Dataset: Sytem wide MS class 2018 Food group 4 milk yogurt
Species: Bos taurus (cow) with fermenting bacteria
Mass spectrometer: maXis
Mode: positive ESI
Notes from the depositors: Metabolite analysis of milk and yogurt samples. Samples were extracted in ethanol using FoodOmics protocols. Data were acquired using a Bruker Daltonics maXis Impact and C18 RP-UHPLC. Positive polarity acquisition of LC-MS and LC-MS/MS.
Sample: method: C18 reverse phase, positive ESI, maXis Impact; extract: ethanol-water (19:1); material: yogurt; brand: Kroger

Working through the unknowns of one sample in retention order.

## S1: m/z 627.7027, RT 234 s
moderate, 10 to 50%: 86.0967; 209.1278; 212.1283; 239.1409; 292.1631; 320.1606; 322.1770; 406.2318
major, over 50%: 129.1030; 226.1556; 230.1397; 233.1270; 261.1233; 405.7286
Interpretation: Low-mass fragments fit 86.0967 C5H12N+. Commonly read as 86.0967 (leucine or isoleucine immonium), though other structures fit. Formula: undetermined. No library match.

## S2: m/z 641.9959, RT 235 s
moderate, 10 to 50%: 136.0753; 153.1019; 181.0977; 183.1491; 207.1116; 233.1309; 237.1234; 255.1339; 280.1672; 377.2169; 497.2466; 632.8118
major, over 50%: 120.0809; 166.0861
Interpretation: Low-mass fragments fit 153.1019 C8H13N2O+, 136.0753 C8H10NO+, 120.0809 C8H10N+. Commonly read as 136.0753 (tyrosine immonium), 120.0809 (phenylalanine immonium), though other structures fit. Formula: undetermined. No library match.

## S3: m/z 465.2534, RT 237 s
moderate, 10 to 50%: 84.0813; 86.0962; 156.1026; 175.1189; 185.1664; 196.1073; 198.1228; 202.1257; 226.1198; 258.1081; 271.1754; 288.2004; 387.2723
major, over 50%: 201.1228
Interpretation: Low-mass fragments fit 86.0962 C5H12N+, 84.0813 C5H10N+. Commonly read as 86.0962 (leucine or isoleucine immonium), 84.0813 (lysine or pipecolate immonium), though other structures fit. Formula: undetermined. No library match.

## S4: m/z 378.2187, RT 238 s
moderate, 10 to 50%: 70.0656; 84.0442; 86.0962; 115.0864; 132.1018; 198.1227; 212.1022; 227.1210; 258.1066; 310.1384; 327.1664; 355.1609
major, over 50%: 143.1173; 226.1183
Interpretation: Low-mass fragments fit 132.1018 C6H14NO2+, 115.0864 C5H11N2O+, 86.0962 C5H12N+, 84.0442 C4H6NO+, 70.0656 C4H8N+. Commonly read as 86.0962 (leucine or isoleucine immonium), 84.0442 (glutamate or glutamine fragment), though other structures fit. Formula: undetermined. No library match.

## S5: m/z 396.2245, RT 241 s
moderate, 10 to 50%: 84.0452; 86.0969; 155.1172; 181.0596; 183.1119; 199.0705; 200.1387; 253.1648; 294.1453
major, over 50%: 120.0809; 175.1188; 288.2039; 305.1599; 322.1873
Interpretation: Mass differences fit C3H9NO2 to 305.1599. Low-mass fragments fit 120.0809 C8H10N+, 86.0969 C5H12N+. Commonly read as 120.0809 (phenylalanine immonium), 86.0969 (leucine or isoleucine immonium), though other structures fit. Formula: undetermined. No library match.

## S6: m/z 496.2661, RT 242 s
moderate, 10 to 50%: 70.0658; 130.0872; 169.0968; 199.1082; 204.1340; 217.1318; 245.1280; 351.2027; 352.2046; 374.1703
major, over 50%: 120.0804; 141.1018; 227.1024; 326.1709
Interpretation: Low-mass fragments fit 169.0968 C8H13N2O2+, 141.1018 C7H13N2O+, 120.0804 C8H10N+. Commonly read as 120.0804 (phenylalanine immonium), though other structures fit. Formula: undetermined. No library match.

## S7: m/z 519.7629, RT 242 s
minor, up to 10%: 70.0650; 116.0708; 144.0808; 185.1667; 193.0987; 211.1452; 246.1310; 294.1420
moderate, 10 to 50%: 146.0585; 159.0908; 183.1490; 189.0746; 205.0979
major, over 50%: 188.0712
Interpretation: Low-mass fragments fit 159.0908 C10H11N2+, 144.0808 C10H10N+, 70.0650 C4H8N+. Commonly read as 159.0908 (tryptophan immonium), though other structures fit. Formula: undetermined. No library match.

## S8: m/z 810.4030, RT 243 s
moderate, 10 to 50%: 200.1399; 354.1449; 374.1725; 384.1548; 402.1659; 424.1884; 495.2232; 623.3201; 810.4105 [precursor]
major, over 50%: 129.1019 [C6H13N2O+]; 136.0750 [C8H10NO+]; 187.1073 [C8H15N2O3+]; 233.1284 [C13H17N2O2+]; 261.1231 [C14H17N2O3+]
Interpretation: Best ion formula, uncertain: C40H56N7O11+.

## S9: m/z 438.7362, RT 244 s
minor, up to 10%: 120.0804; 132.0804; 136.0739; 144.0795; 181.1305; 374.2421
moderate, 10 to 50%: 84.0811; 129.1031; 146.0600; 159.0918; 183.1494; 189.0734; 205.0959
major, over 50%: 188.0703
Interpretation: Low-mass fragments fit 159.0918 C10H11N2+, 132.0804 C9H10N+, 120.0804 C8H10N+, 84.0811 C5H10N+. Commonly read as 159.0918 (tryptophan immonium), though other structures fit. Formula: undetermined. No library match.

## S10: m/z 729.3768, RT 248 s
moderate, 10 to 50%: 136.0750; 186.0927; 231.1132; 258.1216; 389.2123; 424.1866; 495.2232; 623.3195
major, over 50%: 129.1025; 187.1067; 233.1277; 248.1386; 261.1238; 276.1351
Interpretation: Low-mass fragments fit 129.1025 C6H13N2O+. Formula: undetermined. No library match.

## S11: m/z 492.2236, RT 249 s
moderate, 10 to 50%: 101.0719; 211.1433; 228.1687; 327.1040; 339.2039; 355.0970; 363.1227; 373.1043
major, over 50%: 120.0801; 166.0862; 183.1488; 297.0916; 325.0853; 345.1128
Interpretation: Low-mass fragments fit 120.0801 C8H10N+. Commonly read as 120.0801 (phenylalanine immonium), though other structures fit. Formula: undetermined. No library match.

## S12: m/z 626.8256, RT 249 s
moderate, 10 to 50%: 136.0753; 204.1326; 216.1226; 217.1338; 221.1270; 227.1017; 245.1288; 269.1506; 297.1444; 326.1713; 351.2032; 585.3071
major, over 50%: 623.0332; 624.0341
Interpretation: Low-mass fragments fit 136.0753 C8H10NO+. Commonly read as 136.0753 (tyrosine immonium), though other structures fit. Formula: undetermined. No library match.

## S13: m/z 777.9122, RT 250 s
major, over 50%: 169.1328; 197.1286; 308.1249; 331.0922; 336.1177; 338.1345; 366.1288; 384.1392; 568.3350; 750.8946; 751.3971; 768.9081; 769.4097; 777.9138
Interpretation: Formula: undetermined. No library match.

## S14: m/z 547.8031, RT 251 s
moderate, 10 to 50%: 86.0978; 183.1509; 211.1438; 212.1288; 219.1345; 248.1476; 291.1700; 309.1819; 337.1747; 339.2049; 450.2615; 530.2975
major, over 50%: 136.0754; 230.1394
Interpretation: Low-mass fragments fit 136.0754 C8H10NO+. Commonly read as 136.0754 (tyrosine immonium), though other structures fit. Formula: undetermined. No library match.

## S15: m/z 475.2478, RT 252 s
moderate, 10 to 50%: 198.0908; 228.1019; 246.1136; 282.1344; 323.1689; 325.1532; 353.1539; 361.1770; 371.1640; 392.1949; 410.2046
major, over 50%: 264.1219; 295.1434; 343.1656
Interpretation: Formula: undetermined. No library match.

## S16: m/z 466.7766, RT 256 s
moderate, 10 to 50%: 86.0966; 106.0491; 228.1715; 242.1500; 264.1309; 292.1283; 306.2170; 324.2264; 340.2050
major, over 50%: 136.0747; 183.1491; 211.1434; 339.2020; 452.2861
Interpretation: Low-mass fragments fit 106.0491 C3H8NO3+, 86.0966 C5H12N+. Commonly read as 86.0966 (leucine or isoleucine immonium), though other structures fit. Formula: undetermined. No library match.

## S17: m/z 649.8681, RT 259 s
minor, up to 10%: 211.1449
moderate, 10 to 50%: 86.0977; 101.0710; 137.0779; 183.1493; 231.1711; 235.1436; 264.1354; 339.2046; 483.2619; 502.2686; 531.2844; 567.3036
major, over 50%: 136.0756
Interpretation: Low-mass fragments fit 136.0756 C8H10NO+, 101.0710 C4H9N2O+. Commonly read as 136.0756 (tyrosine immonium), though other structures fit. Formula: undetermined. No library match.

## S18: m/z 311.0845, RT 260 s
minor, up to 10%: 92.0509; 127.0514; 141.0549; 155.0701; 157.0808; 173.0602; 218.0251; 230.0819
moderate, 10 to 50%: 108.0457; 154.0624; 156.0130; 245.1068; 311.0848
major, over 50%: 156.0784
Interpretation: Low-mass fragments fit 155.0701 C8H11O3+, 141.0549 C7H9O3+. Formula: undetermined. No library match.

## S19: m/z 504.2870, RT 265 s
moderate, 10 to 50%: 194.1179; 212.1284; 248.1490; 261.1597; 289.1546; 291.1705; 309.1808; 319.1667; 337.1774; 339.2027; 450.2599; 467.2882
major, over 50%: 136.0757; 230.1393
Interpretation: Low-mass fragments fit 136.0757 C8H10NO+. Commonly read as 136.0757 (tyrosine immonium), though other structures fit. Formula: undetermined. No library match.

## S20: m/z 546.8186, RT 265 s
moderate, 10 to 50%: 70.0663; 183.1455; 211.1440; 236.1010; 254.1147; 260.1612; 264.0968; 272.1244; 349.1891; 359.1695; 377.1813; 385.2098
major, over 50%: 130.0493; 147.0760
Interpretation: Low-mass fragments fit 147.0760 C5H11N2O3+, 130.0493 C5H8NO3+. Formula: undetermined. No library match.

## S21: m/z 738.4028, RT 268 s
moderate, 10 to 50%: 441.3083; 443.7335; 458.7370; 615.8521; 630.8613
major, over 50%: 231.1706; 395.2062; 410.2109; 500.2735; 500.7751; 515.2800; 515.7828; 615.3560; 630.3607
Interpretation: Formula: undetermined. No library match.

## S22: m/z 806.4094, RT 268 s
moderate, 10 to 50%: 141.1017 [C7H13N2O+]; 169.0963 [C8H13N2O2+]; 199.1073 [C9H15N2O3+]; 265.1539 [C14H21N2O3+]; 316.1653 [C17H22N3O3+]; 473.2389; 492.2529; 542.2615; 638.3174 [C33H44N5O8+]; 641.3286
major, over 50%: 227.1022 [C10H15N2O4+]; 326.1711; 491.2501; 806.4086 [precursor]
Interpretation: Likely CC(N)C(=O)N1CCCC1C(=O)NC(Cc1ccccc1)C(=O)N1CCCC1C(=O)NC(CCC(=O)O)C(=O)NC(C(=O)NC(Cc1ccccc1)C(=O)O)C(C)C or a close isomer (C41H55N7O10, [M+H]+). Likely class: Carboxylic acids and derivatives.
Ranked candidates for C41H55N7O10 [M+H]+: 0.74 CC(N)C(=O)N1CCCC1C(=O)NC(Cc1ccccc1)C(=O)N1CCCC1C(=O)NC(CCC(=O)O)C(=O)NC(C(=O)NC(Cc1ccccc1)C(=O)O)C(C)C; 0.26 not listed

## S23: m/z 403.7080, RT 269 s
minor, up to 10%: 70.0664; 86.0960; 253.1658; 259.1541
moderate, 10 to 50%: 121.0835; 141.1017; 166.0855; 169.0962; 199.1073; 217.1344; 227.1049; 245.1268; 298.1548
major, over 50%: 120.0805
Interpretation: Low-mass fragments fit 141.1017 C7H13N2O+, 120.0805 C8H10N+, 86.0960 C5H12N+. Commonly read as 120.0805 (phenylalanine immonium), though other structures fit. Formula: undetermined. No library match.

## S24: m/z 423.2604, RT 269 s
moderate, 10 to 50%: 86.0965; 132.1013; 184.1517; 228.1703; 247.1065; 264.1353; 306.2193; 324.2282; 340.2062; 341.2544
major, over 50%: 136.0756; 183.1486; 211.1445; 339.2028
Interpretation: Low-mass fragments fit 136.0756 C8H10NO+, 86.0965 C5H12N+. Commonly read as 136.0756 (tyrosine immonium), 86.0965 (leucine or isoleucine immonium), though other structures fit. Formula candidates: C21H35N4O5+ (score 0.16, explains 82%). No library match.

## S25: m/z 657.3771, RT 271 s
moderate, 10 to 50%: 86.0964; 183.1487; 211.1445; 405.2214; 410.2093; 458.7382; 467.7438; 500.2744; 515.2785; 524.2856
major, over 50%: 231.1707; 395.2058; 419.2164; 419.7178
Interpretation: Low-mass fragments fit 86.0964 C5H12N+. Commonly read as 86.0964 (leucine or isoleucine immonium), though other structures fit. Formula: undetermined. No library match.

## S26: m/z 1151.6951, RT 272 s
minor, up to 10%: 410.2484; 441.3008; 467.2679; 1052.6312; 1095.5928; 1134.6654 [C56H88N13O12+ (loss of NH3)]; 1149.5946
major, over 50%: 1151.6956 [precursor]
Interpretation: Best ion formula, uncertain: C56H91N14O12+.
Ranked candidates for C56H90N14O12 [M+H]+: 0.38 CCC(C)C(NC(=O)C(NC(=O)C1CCCN1C(=O)C(Cc1ccccc1)NC(=O)C1CCCN1C(=O)CNC(=O)C(CCCN=C(N)N)NC(=O)C(NC(=O)C1CCCN1C(=O)CN)C(C)C)C(C)CC)C(=O)NC(C(=O)O)C(C)C; 0.62 not listed

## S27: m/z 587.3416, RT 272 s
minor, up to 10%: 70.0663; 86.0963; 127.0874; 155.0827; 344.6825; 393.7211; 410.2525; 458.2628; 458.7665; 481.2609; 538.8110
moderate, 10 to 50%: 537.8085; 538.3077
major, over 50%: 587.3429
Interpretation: Low-mass fragments fit 86.0963 C5H12N+. Formula: undetermined. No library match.

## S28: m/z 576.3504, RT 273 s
moderate, 10 to 50%: 86.0965 [C5H12N+]; 155.0811 [C7H11N2O2+]; 183.1491 [C10H19N2O+]; 211.1433 [C11H19N2O2+]; 231.1703 [C11H23N2O3+]; 342.7057; 356.2013; 391.2321 [C20H31N4O4+]; 405.2287; 410.2513; 447.2716
major, over 50%: 342.2029; 390.7299; 404.7270
Interpretation: Best ion formula, uncertain: C28H46N7O6+. The call may need more than this one scan.

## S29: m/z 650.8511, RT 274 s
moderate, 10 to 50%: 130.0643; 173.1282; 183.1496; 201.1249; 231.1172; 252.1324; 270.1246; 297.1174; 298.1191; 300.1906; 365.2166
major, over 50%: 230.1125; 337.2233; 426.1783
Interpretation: Low-mass fragments fit 173.1282 C8H17N2O2+, 130.0643 C9H8N+. Commonly read as 130.0643 (indole methylene), though other structures fit. Formula: undetermined. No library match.
